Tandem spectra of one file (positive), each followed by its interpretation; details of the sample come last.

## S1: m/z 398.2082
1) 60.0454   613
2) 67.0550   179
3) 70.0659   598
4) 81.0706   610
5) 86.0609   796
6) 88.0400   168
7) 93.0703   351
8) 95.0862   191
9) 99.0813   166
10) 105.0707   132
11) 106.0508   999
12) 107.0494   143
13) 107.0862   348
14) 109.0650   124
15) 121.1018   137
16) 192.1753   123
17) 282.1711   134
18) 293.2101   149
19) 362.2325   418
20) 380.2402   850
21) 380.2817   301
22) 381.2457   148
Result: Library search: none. No confident formula. Losses from the precursor: HCl to 362.2325. Fragments with one fitting formula: 121.1018 C9H13+, 109.0650 C7H9O+, 107.0862 C8H11+, 107.0494 C7H7O+, 106.0508 C3H8NO3+, 105.0707 C8H9+, 99.0813 C6H11O+, 95.0862 C7H11+, 93.0703 C7H9+, 88.0400 C3H6NO2+, 86.0609 C4H8NO+, 81.0706 C6H9+, 70.0659 C4H8N+, 67.0550 C5H7+. Observed at 14.6 min.

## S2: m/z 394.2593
1) 56.0502   98 = C3H6N+
2) 70.0660   47 = C4H8N+
3) 79.0553   92 = C6H7+
4) 81.0706   110 = C6H9+
5) 83.0858   63 = C6H11+
6) 87.0448   75 = C4H7O2+
7) 91.0553   65 = C7H7+
8) 95.0864   79 = C7H11+
9) 102.0553   91 = C4H8NO2+
10) 105.0704   100 = C8H9+
11) 107.0499   75 = C7H7O+
12) 107.0861   74 = C8H11+
13) 109.1023   92 = C8H13+
14) 120.0655   88 = C4H10NO3+
15) 137.0597   299 = C8H9O2+
16) 255.1021   85
17) 288.1978   78 = C18H26NO2+
18) 290.2118   64
19) 308.2242   85 = C18H30NO3+ loss of C4H6O2
20) 346.3104   67
21) 376.2477   235
22) 394.2626   999 = C22H36NO5+ precursor
Result: Likely formula C22H35NO5 ([M+H]+, ion C22H36NO5+). Observed at 14.6 min.

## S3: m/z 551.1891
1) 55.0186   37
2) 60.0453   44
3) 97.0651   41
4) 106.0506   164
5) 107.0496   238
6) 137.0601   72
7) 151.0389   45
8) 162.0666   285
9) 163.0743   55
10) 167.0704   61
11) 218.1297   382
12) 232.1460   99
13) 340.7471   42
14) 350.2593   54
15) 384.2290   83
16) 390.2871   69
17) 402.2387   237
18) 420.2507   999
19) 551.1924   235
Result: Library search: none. No confident formula. Fragments with one fitting formula: 162.0666 C8H8N3O+, 107.0496 C7H7O+, 106.0506 C3H8NO3+. Observed at 14.2 min.

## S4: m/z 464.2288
1) 79.9502   117
2) 80.0367   123
3) 95.0866   134 = C7H11+
4) 107.0497   212 = C7H7O+
5) 121.1013   176 = C9H13+
6) 137.0598   184 = C8H9O2+
7) 156.8650   123
8) 226.0689   295
9) 244.0819   999 = C10H14NO6+
10) 248.1653   806 = C15H22NO2+
11) 257.1757   154 = C14H25O4+
12) 303.0397   161
13) 303.0706   202
14) 323.9275   138
15) 334.7716   151
Result: Best ion formula, uncertain: C24H34NO8+. Observed at 14.1 min.

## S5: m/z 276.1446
1) 67.0550   60 = C5H7+
2) 69.0344   999 = C4H5O+
3) 69.0705   47 = C5H9+
4) 70.0375   71
5) 79.0549   74 = C6H7+
6) 81.0707   96 = C6H9+
7) 87.0449   93 = C4H7O2+
8) 93.0705   117 = C7H9+
9) 95.0862   81 = C7H11+
10) 105.0703   60 = C8H9+
11) 107.0861   67 = C8H11+
12) 109.1016   37
13) 119.0860   23
14) 121.1020   92 = C9H13+
15) 133.0497   51 = C5H9O4+
16) 133.1015   61 = C10H13+
17) 135.1171   45 = C10H15+
18) 155.0706   233 = C8H11O3+
19) 157.0501   129 = C7H9O4+
20) 173.0821   72 = C8H13O4+
21) 259.1175   161
22) 276.1444   61 = C12H22NO6+ precursor
Result: Likely formula C12H18O6 ([M+NH4]+, ion C12H22NO6+). Observed at 14.5 min.
Ranked candidates for C12H18O6 [M+NH4]+: 3,8,12-trimethyl-1,5,9-trioxacyclododecane-2,6,10-trione, CC1CC(=O)OCC(C)C(=O)OC(C)CC(=O)O1 10%; C=C(C)C(=O)OCC(O)C(O)COC(=O)C(=C)C 8%; 4,8,12-trimethyl-1,5,9-trioxacyclododecane-2,6,10-trione, CC1CC(=O)OC(C)CC(=O)OC(C)CC(=O)O1 8%; CC=CC(=O)OCC(O)C(O)COC(=O)C=CC 7%; 3-[3-[(Z)-but-2-enoyl]oxybutanoyloxy]butanoic acid, CC=CC(=O)OC(C)CC(=O)OC(C)CC(=O)O 5%; not listed 62%

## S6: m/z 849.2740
1) 59.9976   35
2) 89.9316   35
3) 107.0499   63 = C7H7O+
4) 133.9192   42
5) 167.0706   57 = C9H11O3+
6) 175.0370   56 = C5H12KO4+
7) 205.0477   388 = C6H14KO5+
8) 228.9411   37
9) 255.1360   41
10) 332.1028   47 = C16H21KO5+•
11) 439.1373   49
12) 442.1503   46 = C20H26O11+•
13) 469.1421   41
14) 718.4799   51
15) 719.1657   52
16) 849.2862   999 = C42H50KO16+ precursor
Result: Likely formula C42H50O16 ([M+K]+, ion C42H50KO16+). Another ion of the same compound would help confirm this. Observed at 14.2 min.

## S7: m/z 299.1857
1) 60.0452   305
2) 67.0552   423 = C5H7+
3) 81.0708   546 = C6H9+
4) 89.0605   858 = C4H9O2+
5) 91.0549   314 = C7H7+
6) 93.0704   310 = C7H9+
7) 95.0861   342 = C7H11+
8) 106.0505   559
9) 107.0859   375 = C8H11+
10) 109.0654   301 = C7H9O+
11) 125.0964   328 = C8H13O+
12) 131.0857   316 = C10H11+
13) 132.0530   340
14) 133.0865   344 = C6H13O3+
15) 145.1017   263 = C11H13+
16) 189.1277   270 = C13H17O+
17) 245.1543   277 = C16H21O2+ loss of 3 H2O
18) 263.1646   405 = C16H23O3+ loss of 2 H2O
19) 281.1761   829 = C16H25O4+ loss of H2O
20) 282.1731   391
21) 283.1760   999
22) 299.1871   329 = C16H27O5+ precursor
Result: Ion formula C16H27O5+; adduct and structure open. Observed at 14.8 min.
Ranked candidates for C16H26O5 [M+H]+: Artemether, COC1OC2OC3(C)CCC4C(C)CCC(C1C)C24OO3 14%; not listed 86%

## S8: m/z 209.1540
1) 57.0709   118 = C4H9+
2) 81.0705   73 = C6H9+
3) 84.9603   70
4) 91.0551   124 = C7H7+
5) 93.0340   78 = C6H5O+
6) 93.0708   120 = C7H9+
7) 95.0861   87 = C7H11+
8) 96.0449   65
9) 97.0653   74 = C6H9O+
10) 106.0419   121 = C7H6O+•
11) 107.0858   73 = C8H11+
12) 121.0653   174 = C8H9O+ loss of C5H12O
13) 125.0599   64 = C7H9O2+ loss of C6H12
14) 125.0969   109 = C8H13O+ loss of C5H8O
15) 149.0602   269
16) 150.0548   66
17) 153.0914   151 = C9H13O2+ loss of C4H8
18) 164.0705   93
19) 177.0549   118
20) 192.0661   79
21) 192.1013   92
22) 209.1539   999 = C13H21O2+ precursor
Result: Ion formula C13H21O2+; adduct and structure open. Observed at 15.0 min.
Ranked candidates for C13H20O2 [M+H]+: CC(=O)C=CC12OC1(C)CCCC2(C)C 19%; not listed 81%

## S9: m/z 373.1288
1) 60.0451   138
2) 67.0550   176 = C5H7+
3) 81.0705   77 = C6H9+
4) 93.0704   141 = C7H9+
5) 95.0861   191 = C7H11+
6) 107.0496   190 = C7H7O+
7) 109.1018   140 = C8H13+
8) 111.0445   288 = C6H7O2+
9) 135.1177   74 = C10H15+
10) 151.1121   82 = C10H15O+
11) 209.0970   70 = C15H13O+
12) 237.0923   158 = C16H13O2+
13) 239.0714   83 = C15H11O3+
14) 265.0869   207 = C17H13O3+
15) 275.2013   150
16) 293.2126   225
17) 325.1085   144 = C19H17O5+ loss of CH4O2
18) 343.1190   999 = C19H19O6+ loss of CH2O
19) 344.1205   277
20) 355.2623   358
21) 356.2445   150
22) 373.1241   272
Result: Best ion formula, uncertain: C20H21O7+. This scan alone may not settle the call. Observed at 13.6 min.

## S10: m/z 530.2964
1) 63.0601   75
2) 70.0972   92
3) 74.9818   78
4) 84.0814   339
5) 86.0971   191
6) 107.0497   189 = C7H7O+
7) 107.0857   90 = C8H11+
8) 126.0550   133
9) 188.0710   168 = C11H10NO2+
10) 241.1970   150 = C18H25+
11) 287.2013   999 = C19H27O2+
12) 288.2045   120
13) 315.1964   394
14) 333.2074   184 = C20H29O4+
15) 346.0331   107
Result: Ion formula C26H44NO10+; adduct and structure open. This scan alone may not settle the call. Observed at 14.3 min.

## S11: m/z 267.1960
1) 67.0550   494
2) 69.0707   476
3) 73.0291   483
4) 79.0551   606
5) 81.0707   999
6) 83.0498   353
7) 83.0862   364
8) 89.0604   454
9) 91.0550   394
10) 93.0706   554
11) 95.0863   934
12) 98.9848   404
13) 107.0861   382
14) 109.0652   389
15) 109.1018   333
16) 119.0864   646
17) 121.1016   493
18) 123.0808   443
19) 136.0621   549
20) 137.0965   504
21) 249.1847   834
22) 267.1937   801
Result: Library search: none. No confident formula. Fragments with one fitting formula: 137.0965 C9H13O+, 123.0808 C8H11O+, 121.1016 C9H13+, 119.0864 C9H11+, 109.1018 C8H13+, 109.0652 C7H9O+, 107.0861 C8H11+, 95.0863 C7H11+, 93.0706 C7H9+, 91.0550 C7H7+, 89.0604 C4H9O2+, 83.0862 C6H11+, 83.0498 C5H7O+, 81.0707 C6H9+, 73.0291 C3H5O2+, 69.0707 C5H9+, 67.0550 C5H7+. Observed at 14.3 min.

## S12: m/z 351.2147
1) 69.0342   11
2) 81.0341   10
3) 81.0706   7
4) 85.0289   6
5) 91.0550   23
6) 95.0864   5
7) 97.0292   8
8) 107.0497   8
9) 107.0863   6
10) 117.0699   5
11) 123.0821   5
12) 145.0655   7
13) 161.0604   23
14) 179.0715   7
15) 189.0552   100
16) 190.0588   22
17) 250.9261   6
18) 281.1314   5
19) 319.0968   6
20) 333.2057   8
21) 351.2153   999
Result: Best ion formula, uncertain: C18H32NaO5+. Another ion of the same compound would help confirm this. Observed at 14.5 min.

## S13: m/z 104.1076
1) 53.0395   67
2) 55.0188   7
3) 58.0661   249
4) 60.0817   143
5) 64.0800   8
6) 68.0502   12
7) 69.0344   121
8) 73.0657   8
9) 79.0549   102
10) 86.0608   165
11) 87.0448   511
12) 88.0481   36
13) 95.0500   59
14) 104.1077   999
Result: Ion formula C5H14NO+; adduct and structure open. Observed at 15.6 min.

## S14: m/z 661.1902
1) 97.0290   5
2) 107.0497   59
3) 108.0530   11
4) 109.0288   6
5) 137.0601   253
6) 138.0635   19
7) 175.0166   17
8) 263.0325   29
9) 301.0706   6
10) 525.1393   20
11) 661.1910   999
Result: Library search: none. Tentative formulas, best first: C33H34NaO13+ 0.64. Top candidate: [M+Na]+ of C33H34O13. If C33H34NaO13+: fragments: 525.1393 C25H26NaO11+, 263.0325 C14H8NaO4+, 137.0601 C8H9O2+, 107.0497 C7H7O+. Observed at 13.6 min.

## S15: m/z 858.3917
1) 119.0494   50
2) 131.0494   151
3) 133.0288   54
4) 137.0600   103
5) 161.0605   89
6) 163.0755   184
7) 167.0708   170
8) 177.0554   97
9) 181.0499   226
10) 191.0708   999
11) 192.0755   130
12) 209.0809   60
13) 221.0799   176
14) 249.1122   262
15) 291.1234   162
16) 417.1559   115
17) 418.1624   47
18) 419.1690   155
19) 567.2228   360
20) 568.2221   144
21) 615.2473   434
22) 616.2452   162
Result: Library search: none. No confident formula. Fragments with one fitting formula: 131.0494 C9H7O+, 119.0494 C8H7O+. Observed at 13.8 min.

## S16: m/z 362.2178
1) 67.0551   471 = C5H7+
2) 69.0708   219 = C5H9+
3) 79.0548   260 = C6H7+
4) 81.0705   850 = C6H9+
5) 83.0498   235 = C5H7O+
6) 93.0704   564 = C7H9+
7) 95.0861   737 = C7H11+
8) 97.0655   210 = C6H9O+
9) 106.0506   226
10) 107.0495   242 = C7H7O+
11) 107.0858   518 = C8H11+
12) 109.0654   182 = C7H9O+
13) 109.1019   179 = C8H13+
14) 119.0859   164 = C9H11+
15) 121.1015   515 = C9H13+
16) 123.0812   193 = C8H11O+
17) 137.0964   248 = C9H13O+
18) 155.1070   244 = C9H15O2+
19) 173.1179   202 = C9H17O3+
20) 181.0859   221 = C10H13O3+
21) 291.1954   286
22) 309.2078   999
Result: Best ion formula, uncertain: C17H32NO7+. This spectrum alone may not be enough to confirm it. Observed at 14.8 min.

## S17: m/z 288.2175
1) 55.0551   185 = C4H7+
2) 67.0552   248 = C5H7+
3) 69.0709   466 = C5H9+
4) 79.0552   487 = C6H7+
5) 81.0706   305 = C6H9+
6) 83.0863   214 = C6H11+
7) 90.9770   460
8) 91.0548   521 = C7H7+
9) 93.0704   235 = C7H9+
10) 95.0863   255 = C7H11+
11) 99.0448   186 = C5H7O2+
12) 105.0704   274 = C8H9+
13) 107.0496   256 = C7H7O+
14) 107.0863   247 = C8H11+
15) 119.0864   999 = C9H11+
16) 127.0394   239 = C6H7O3+
17) 131.0855   207 = C10H11+
18) 133.1014   244 = C10H13+
19) 147.0807   503 = C10H11O+
20) 159.0810   573
21) 161.0966   214
22) 271.1693   509
Result: Best ion formula, uncertain: C15H30NO4+. Observed at 14.5 min.

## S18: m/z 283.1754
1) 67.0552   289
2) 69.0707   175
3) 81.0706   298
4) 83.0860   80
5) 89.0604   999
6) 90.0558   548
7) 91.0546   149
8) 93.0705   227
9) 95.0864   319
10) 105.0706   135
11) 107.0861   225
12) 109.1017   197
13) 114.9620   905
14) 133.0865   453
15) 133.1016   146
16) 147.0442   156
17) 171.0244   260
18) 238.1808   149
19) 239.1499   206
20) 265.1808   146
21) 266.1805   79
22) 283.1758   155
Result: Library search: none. No confident formula. Fragments with one fitting formula: 133.0865 C6H13O3+, 95.0864 C7H11+, 90.0558 C3H8NO2+, 89.0604 C4H9O2+, 83.0860 C6H11+, 81.0706 C6H9+, 69.0707 C5H9+. Observed at 14.7 min.

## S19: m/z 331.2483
1) 67.0552   309 = C5H7+
2) 69.0707   503 = C5H9+
3) 79.0549   213 = C6H7+
4) 81.0707   687 = C6H9+
5) 83.0862   261 = C6H11+
6) 90.0558   999
7) 91.0548   226 = C7H7+
8) 93.0705   504 = C7H9+
9) 95.0861   581 = C7H11+
10) 98.9848   297
11) 99.0813   329 = C6H11O+
12) 107.0497   264 = C7H7O+
13) 107.0862   416 = C8H11+
14) 109.1018   284 = C8H13+
15) 119.0858   191 = C9H11+
16) 121.1018   292 = C9H13+
17) 135.1172   253 = C10H15+
18) 147.1168   177 = C11H15+
19) 277.2167   787 = C18H29O2+ loss of 3 H2O
20) 278.2197   254
21) 295.2279   639 = C18H31O3+ loss of 2 H2O
22) 296.2248   579
Result: Best ion formula, uncertain: C18H35O5+. Observed at 13.9 min.

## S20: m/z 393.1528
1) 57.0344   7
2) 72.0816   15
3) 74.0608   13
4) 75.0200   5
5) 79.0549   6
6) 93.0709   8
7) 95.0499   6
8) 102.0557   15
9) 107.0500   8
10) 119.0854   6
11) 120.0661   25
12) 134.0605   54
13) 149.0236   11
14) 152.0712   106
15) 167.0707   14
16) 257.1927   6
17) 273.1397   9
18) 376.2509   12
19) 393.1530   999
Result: Best ion formula, uncertain: C18H26NaO8+. Another ion of the same compound would help confirm this. Observed at 15.5 min.

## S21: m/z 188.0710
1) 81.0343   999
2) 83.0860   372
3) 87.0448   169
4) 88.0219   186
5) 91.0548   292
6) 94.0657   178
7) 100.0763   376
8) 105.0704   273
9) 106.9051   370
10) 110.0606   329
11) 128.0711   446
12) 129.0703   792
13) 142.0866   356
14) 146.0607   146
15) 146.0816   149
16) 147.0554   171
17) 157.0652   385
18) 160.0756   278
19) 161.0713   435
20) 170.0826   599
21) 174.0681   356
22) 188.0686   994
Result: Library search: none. No confident formula. Losses from the precursor: CO to 160.0756, C2H2O to 146.0607. Fragments with one fitting formula: 157.0652 C11H9O+, 129.0703 C10H9+, 110.0606 C6H8NO+, 105.0704 C8H9+, 94.0657 C6H8N+, 91.0548 C7H7+, 81.0343 C5H5O+. Observed at 14.6 min.

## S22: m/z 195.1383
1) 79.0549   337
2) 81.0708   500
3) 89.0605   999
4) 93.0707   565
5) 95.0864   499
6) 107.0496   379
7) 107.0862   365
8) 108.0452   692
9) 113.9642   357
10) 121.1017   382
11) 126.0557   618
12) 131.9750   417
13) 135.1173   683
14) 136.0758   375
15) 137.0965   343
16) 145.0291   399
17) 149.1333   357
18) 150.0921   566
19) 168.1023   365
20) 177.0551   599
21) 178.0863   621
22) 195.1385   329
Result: Ion formula C12H19O2+; adduct and structure open. Observed at 14.5 min.

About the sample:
Organism or sample type: Cyrtopodium glutiniferum
Mass spectrometer: Q Exactive Plus
Study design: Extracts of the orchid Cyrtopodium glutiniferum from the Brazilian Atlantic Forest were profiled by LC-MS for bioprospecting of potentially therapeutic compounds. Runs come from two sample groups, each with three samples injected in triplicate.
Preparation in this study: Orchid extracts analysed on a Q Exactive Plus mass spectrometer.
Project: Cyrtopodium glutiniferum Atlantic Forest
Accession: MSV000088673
